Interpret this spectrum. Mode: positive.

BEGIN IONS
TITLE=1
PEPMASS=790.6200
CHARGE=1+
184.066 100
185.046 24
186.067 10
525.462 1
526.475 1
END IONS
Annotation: Tentative composition C47H84NO8+. This scan alone may not settle the call. Some main peaks are unassigned, so the spectrum may be mixed. Observed at 1316 s.

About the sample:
Acquired on: LTQ Velos ETD
Study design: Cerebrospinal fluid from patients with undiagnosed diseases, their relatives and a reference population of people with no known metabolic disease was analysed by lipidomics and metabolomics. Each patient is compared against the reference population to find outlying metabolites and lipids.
Method: LC-MS/MS lipidomics, positive mode
Run type: pooled QC
Title: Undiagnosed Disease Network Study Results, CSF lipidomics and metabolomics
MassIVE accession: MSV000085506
